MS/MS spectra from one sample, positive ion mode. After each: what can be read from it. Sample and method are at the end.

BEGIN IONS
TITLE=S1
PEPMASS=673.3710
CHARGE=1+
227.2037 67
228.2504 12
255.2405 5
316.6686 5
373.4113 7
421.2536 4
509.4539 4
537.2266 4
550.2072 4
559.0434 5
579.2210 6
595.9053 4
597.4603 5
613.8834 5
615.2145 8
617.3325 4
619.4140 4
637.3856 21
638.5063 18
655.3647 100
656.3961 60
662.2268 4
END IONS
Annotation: Ion formula C36H53N2O10+; adduct and structure open. Another ion of the same compound would help confirm this. Some main peaks are unassigned, so the spectrum may be mixed. tR 376 s.

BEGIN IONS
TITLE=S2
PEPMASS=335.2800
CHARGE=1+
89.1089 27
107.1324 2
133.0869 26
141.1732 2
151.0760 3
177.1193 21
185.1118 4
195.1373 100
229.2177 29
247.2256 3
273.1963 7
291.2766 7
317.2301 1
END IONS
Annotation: Ion formula C18H39O5+; adduct and structure open. A better scan would help confirm this. Some main peaks are unassigned, so the spectrum may be mixed. tR 386 s.

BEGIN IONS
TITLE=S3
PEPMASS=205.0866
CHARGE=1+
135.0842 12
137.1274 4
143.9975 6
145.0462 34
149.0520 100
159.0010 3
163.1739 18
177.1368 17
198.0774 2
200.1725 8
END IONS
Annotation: Ion formula C12H13O3+; adduct and structure open. May be an in-source fragment. Some main peaks are unassigned, so the spectrum may be mixed. tR 363 s.

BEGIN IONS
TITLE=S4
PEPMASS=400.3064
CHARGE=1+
100.1208 10
108.0026 12
121.0654 23 C8H9O+
133.0867 24
165.0922 30 C10H13O2+
199.0745 15
244.2398 12
252.7215 11
262.1496 11
271.1547 100 C14H23O5+
293.1893 12
295.2106 57
END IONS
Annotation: [M+NH4]+ of C22H38O5; best candidate, uncertain: Triton X-45(n=4), CC(C)(C)CC(C)(C)c1ccc(OCCOCCOCCOCCO)cc1. (p = 0.65). tR 380 s.
Chance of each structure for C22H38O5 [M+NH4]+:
- Triton X-45(n=4), CC(C)(C)CC(C)(C)c1ccc(OCCOCCOCCOCCO)cc1 (0.65)
- other (0.35)

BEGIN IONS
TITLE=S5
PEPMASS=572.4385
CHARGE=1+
97.1013 3
99.1171 3
117.0915 11 C6H13O2+
131.0707 3
133.0862 100 C6H13O3+
141.1642 7 C10H21+
143.1624 1
143.9570 1
161.1180 2
175.0977 1
177.1127 29 C8H17O4+
185.1909 4
221.1391 4 C10H21O5+
229.2165 7 C14H29O2+
273.2439 3
309.1923 2
407.3233 1
490.3691 1
END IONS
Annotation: [M+NH4]+ of C28H58O10; a weak lead is CCCCCCCCCCOCCOCCOCCOCCOCCOCCOCCOCCOCCO or something close to it. (p = 0.50). tR 356 s.
Chance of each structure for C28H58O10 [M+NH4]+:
- CCCCCCCCCCOCCOCCOCCOCCOCCOCCOCCOCCOCCO (0.50)
- CC(C)CCCCCCCOCCOCCOCCOCCOCCOCCOCCOCCOCCO (0.05)
- other (0.45)

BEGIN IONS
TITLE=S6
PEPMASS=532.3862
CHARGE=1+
121.0652 27 C8H9O+
131.0712 4
133.0864 100
147.0811 10 C10H11O+
149.0966 3
165.0918 42 C10H13O2+
167.1077 3
177.1130 30
191.1079 5 C12H15O2+
209.1182 21 C12H17O3+
211.1340 3
221.1397 4
233.1910 35 C16H25O+
253.1442 2
259.2064 5 C18H27O+
277.2173 69 C18H29O2+
303.2339 3
315.1821 7 C16H27O6+
321.2434 11
359.2078 6 C18H31O7+
403.2342 27 C20H35O8+
515.3606 14 C28H51O8+
END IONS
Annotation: Likely CC(C)(C)CC(C)(C)c1ccc(OCCOCCOCCOCCOCCOCCOCCO)cc1 (C28H50O8, [M+NH4]+). (p = 0.74). tR 358 s.
Chance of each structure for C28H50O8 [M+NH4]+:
- CC(C)(C)CC(C)(C)c1ccc(OCCOCCOCCOCCOCCOCCOCCO)cc1 (0.74)
- other (0.26)

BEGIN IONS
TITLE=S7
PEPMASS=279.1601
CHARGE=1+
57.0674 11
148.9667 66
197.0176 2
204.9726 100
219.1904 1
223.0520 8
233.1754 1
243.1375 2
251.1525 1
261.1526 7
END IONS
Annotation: Ion formula C16H23O4+; adduct and structure open. A better scan would help confirm this. Some main peaks are unassigned, so the spectrum may be mixed. tR 358 s.

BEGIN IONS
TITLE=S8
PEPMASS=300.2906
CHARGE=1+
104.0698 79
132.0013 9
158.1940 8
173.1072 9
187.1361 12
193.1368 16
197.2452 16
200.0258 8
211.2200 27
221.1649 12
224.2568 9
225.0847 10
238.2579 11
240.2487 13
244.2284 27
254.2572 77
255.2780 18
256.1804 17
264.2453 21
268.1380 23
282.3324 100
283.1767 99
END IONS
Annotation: Best ion formula, uncertain: C18H38NO2+. Some main peaks are unassigned, so the spectrum may be mixed. tR 368 s.

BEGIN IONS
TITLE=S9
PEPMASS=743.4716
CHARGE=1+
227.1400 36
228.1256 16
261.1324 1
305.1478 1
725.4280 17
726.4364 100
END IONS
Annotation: Best ion formula, uncertain: C38H67N2O12+. Another ion of the same compound would help confirm this. tR 364 s.

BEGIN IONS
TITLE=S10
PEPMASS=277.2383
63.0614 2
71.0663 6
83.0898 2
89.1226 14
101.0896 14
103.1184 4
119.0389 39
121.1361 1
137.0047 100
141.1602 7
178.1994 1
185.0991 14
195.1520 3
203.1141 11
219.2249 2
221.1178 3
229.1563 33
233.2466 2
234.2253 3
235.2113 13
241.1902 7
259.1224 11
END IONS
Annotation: Best ion formula, uncertain: C15H33O4+. A better scan would help confirm this. Some main peaks are unassigned, so the spectrum may be mixed. tR 369 s.

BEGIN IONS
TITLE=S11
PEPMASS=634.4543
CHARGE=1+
121.0652 15 C8H9O+
131.0707 7 C6H11O3+
133.0864 100 C6H13O3+
147.0810 10 C10H11O+
149.0966 6 C10H13O+
163.1124 4
165.0917 24 C10H13O2+
167.1070 3
175.0977 4
177.1129 26 C8H17O4+
191.1075 5 C12H15O2+
193.1232 3
209.1182 11 C12H17O3+
211.1344 2
221.1389 4
247.2067 42 C17H27O+
273.2222 7 C19H29O+
289.2537 3
291.2330 74 C19H31O2+
317.2492 3
335.2597 5 C21H35O3+
491.2870 2
END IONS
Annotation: [M+NH4]+ of C33H60O10; best candidate, uncertain: Nonoxynol-9, CCCCCCCCCc1ccc(OCCOCCOCCOCCOCCOCCOCCOCCOCCO)cc1. Likely class: Phenol ethers. (p = 0.52). tR 392 s.
Chance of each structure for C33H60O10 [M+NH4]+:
- Nonoxynol-9, CCCCCCCCCc1ccc(OCCOCCOCCOCCOCCOCCOCCOCCOCCO)cc1 (0.52)
- CCC(C)CCC(CC)c1ccc(OCCOCCOCCOCCOCCOCCOCCOCCOCCO)cc1 (0.07)
- CCC(C)CC(C)(CC)c1ccc(OCCOCCOCCOCCOCCOCCOCCOCCOCCO)cc1 (0.06)
- CCCCCCC(C)(C)c1ccc(OCCOCCOCCOCCOCCOCCOCCOCCOCCO)cc1 (0.05)
- other (0.30)

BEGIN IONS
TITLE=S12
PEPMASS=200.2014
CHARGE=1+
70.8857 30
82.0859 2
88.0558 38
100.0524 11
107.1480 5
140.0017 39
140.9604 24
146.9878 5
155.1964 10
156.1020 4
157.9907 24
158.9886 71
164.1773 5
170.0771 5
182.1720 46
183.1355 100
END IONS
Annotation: Best ion formula, uncertain: C12H26NO+. Some main peaks are unassigned, so the spectrum may be mixed. tR 377 s.

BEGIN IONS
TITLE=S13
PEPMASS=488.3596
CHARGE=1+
121.0651 33 C8H9O+
131.0709 2
133.0863 100
147.0809 11 C10H11O+
149.0966 2
163.1123 2
165.0916 65 C10H13O2+
167.1072 4
177.1129 29
191.1078 4 C12H15O2+
209.1180 33 C12H17O3+
221.1398 3
227.1290 2
233.1907 36 C16H25O+
253.1444 3
259.2070 3
271.1554 12 C14H23O5+
277.2171 74
315.1817 8 C16H27O6+
321.2432 9
359.2077 81 C18H31O7+
471.3334 20 C26H47O7+
END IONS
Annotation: Likely CC(C)(C)CC(C)(C)c1ccc(OCCOCCOCCOCCOCCOCCO)cc1 (C26H46O7, [M+NH4]+). (p = 0.73). tR 365 s.
Chance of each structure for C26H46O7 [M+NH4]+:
- CC(C)(C)CC(C)(C)c1ccc(OCCOCCOCCOCCOCCOCCO)cc1 (0.73)
- other (0.27)

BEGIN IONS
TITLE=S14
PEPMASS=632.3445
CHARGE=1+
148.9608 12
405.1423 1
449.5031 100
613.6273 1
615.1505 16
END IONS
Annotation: Ion formula C34H50NO10+; adduct and structure open. A better scan would help confirm this. Some main peaks are unassigned, so the spectrum may be mixed. tR 376 s.

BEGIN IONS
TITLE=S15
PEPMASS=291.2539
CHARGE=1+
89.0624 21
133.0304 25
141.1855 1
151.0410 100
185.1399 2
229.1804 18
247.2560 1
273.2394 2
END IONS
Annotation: Ion formula C16H35O4+; adduct and structure open. A better scan would help confirm this. Some main peaks are unassigned, so the spectrum may be mixed. tR 393 s.

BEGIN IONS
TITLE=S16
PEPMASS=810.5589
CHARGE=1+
117.0912 3
121.0651 16 C8H9O+
131.0706 9 C6H11O3+
133.0864 100 C6H13O3+
135.0806 4
147.0811 11 C10H11O+
149.0968 9 C10H13O+
163.1120 3
165.0918 15 C10H13O2+
175.0974 4
177.1129 21 C8H17O4+
191.1080 3
193.1225 4 C12H17O2+
209.1176 4 C12H17O3+
211.1338 3
235.1342 3
245.1899 3
247.2066 57 C17H27O+
273.2213 9 C19H29O+
289.2531 5 C20H33O+
291.2329 65 C19H31O2+
335.2621 2
END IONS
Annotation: [M+NH4]+ of C41H76O14; a weak lead is CCCCCCCCCc1ccc(OCCOCCOCCOCCOCCOCCOCCOCCOCCOCCOCCOCCOCCO)cc1 or something close to it. Likely class: Phenol ethers. (p = 0.53). tR 379 s.
Chance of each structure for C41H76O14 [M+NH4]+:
- CCCCCCCCCc1ccc(OCCOCCOCCOCCOCCOCCOCCOCCOCCOCCOCCOCCOCCO)cc1 (0.38)
- CCC(C)CCC(CC)c1ccc(OCCOCCOCCOCCOCCOCCOCCOCCOCCOCCOCCOCCOCCO)cc1 (0.06)
- CCCCCCC(C)(C)c1ccc(OCCOCCOCCOCCOCCOCCOCCOCCOCCOCCOCCOCCOCCO)cc1 (0.05)
- CCCCCC(C)(CC)c1ccc(OCCOCCOCCOCCOCCOCCOCCOCCOCCOCCOCCOCCOCCO)cc1 (0.04)
- other (0.47)

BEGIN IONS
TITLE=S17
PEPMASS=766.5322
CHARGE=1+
117.0911 3
121.0651 13 C8H9O+
131.0705 9 C6H11O3+
133.0863 100 C6H13O3+
135.0809 3
147.0810 12 C10H11O+
149.0963 6 C10H13O+
163.1125 3
165.0918 16 C10H13O2+
175.0972 6 C8H15O4+
177.1130 25 C8H17O4+
191.1073 4
193.1230 5 C12H17O2+
209.1180 6 C12H17O3+
211.1345 3
221.1389 3
247.2065 54 C17H27O+
273.2227 7 C19H29O+
289.2531 3
291.2329 66 C19H31O2+
317.2503 3
335.2587 3
END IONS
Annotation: [M+NH4]+ of C39H72O13; a weak lead is CCCCCCCCCc1ccc(OCCOCCOCCOCCOCCOCCOCCOCCOCCOCCOCCOCCO)cc1 or something close to it. (p = 0.53). tR 381 s.
Chance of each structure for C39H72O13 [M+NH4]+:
- CCCCCCCCCc1ccc(OCCOCCOCCOCCOCCOCCOCCOCCOCCOCCOCCOCCO)cc1 (0.36)
- CCC(C)CCC(CC)c1ccc(OCCOCCOCCOCCOCCOCCOCCOCCOCCOCCOCCOCCO)cc1 (0.04)
- CCCCCCC(C)(C)c1ccc(OCCOCCOCCOCCOCCOCCOCCOCCOCCOCCOCCOCCO)cc1 (0.03)
- other (0.57)

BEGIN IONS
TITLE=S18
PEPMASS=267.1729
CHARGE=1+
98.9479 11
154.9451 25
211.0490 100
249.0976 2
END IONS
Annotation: Best ion formula, uncertain: C12H28O4P+. A better scan would help confirm this. Some main peaks are unassigned, so the spectrum may be mixed. tR 364 s.

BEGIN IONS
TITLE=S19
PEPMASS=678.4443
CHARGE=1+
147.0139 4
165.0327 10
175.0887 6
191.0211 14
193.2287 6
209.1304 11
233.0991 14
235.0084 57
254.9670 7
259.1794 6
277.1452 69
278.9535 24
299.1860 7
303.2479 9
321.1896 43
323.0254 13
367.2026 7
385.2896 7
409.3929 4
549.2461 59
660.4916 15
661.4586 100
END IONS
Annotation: Ion formula C34H64NO12+; adduct and structure open. A better scan would help confirm this. tR 371 s.

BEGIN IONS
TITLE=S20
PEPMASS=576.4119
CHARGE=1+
121.0651 23 C8H9O+
131.0708 5 C6H11O3+
133.0863 100 C6H13O3+
147.0809 12 C10H11O+
149.0964 3
165.0916 36 C10H13O2+
167.1074 3
175.0969 2
177.1128 25 C8H17O4+
191.1069 5 C12H15O2+
193.1214 3
209.1182 14 C12H17O3+
211.1337 2
221.1386 5 C10H21O5+
233.1907 45 C16H25O+
259.2066 7 C18H27O+
277.2171 76 C18H29O2+
303.2329 2
321.2440 6
359.2064 2
447.2602 7 C22H39O9+
559.3879 4
END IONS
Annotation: [M+NH4]+ of C30H54O9; best candidate, uncertain: Anapoe-X-114, CC(C)(C)CC(C)(C)c1ccc(OCCOCCOCCOCCOCCOCCOCCOCCO)cc1. (p = 0.61). tR 353 s.
Chance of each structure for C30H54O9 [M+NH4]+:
- Anapoe-X-114, CC(C)(C)CC(C)(C)c1ccc(OCCOCCOCCOCCOCCOCCOCCOCCO)cc1 (0.61)
- other (0.39)

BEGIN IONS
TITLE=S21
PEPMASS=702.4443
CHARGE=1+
101.0601 18 C5H9O2+
101.0965 4 C6H13O+
111.0445 65 C6H7O2+
129.0552 81 C6H9O3+
141.0917 18 C8H13O2+
147.0659 21 C6H11O4+
147.1176 5 C11H15+
175.1126 6 C12H15O+
193.1235 14 C12H17O2+
211.1340 100 C12H19O3+
221.0819 4
227.2016 6 C14H27O2+
229.1446 88 C12H21O4+
247.1553 4 C12H23O5+
311.2227 8 C18H31O4+
321.1708 7 C18H25O5+
329.2337 14 C18H33O5+
339.1818 22 C18H27O6+
357.1923 11 C18H29O7+
421.2596 7 C24H37O6+
439.2714 24 C24H39O7+
457.2819 20 C24H41O8+
END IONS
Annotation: C36H64NO12+; most likely C36H60O12 as [M+NH4]+. No structure assigned. (p = 0.77). tR 363 s.

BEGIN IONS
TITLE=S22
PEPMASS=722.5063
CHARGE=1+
121.0652 19 C8H9O+
131.0706 8 C6H11O3+
133.0865 100 C6H13O3+
135.0810 2
147.0811 13 C10H11O+
149.0965 6 C10H13O+
151.0160 3
163.1127 4 C11H15O+
165.0919 16 C10H13O2+
175.0972 5 C8H15O4+
177.1131 23 C8H17O4+
191.1078 5 C12H15O2+
193.1237 3
209.1184 7 C12H17O3+
211.1338 3
221.1394 2
247.2068 53 C17H27O+
273.2229 6 C19H29O+
289.2542 3
291.2332 70 C19H31O2+
317.2488 2
335.2601 3
END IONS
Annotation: [M+NH4]+ of C37H68O12; a weak lead is CCCCCCCCCc1ccc(OCCOCCOCCOCCOCCOCCOCCOCCOCCOCCOCCO)cc1 or something close to it. (p = 0.53). tR 383 s.
Chance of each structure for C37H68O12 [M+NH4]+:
- CCCCCCCCCc1ccc(OCCOCCOCCOCCOCCOCCOCCOCCOCCOCCOCCO)cc1 (0.39)
- CCCCCCC(C)(C)c1ccc(OCCOCCOCCOCCOCCOCCOCCOCCOCCOCCOCCO)cc1 (0.05)
- CCC(C)CCC(CC)c1ccc(OCCOCCOCCOCCOCCOCCOCCOCCOCCOCCOCCO)cc1 (0.05)
- CCCCCC(C)(CC)c1ccc(OCCOCCOCCOCCOCCOCCOCCOCCOCCOCCOCCO)cc1 (0.04)
- other (0.47)

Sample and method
Species: Homo sapiens
MS platform: LTQ Orbitrap Velos
Material: cells
Treatment: mock infection
Strain: HEK293T-ACE2
Project: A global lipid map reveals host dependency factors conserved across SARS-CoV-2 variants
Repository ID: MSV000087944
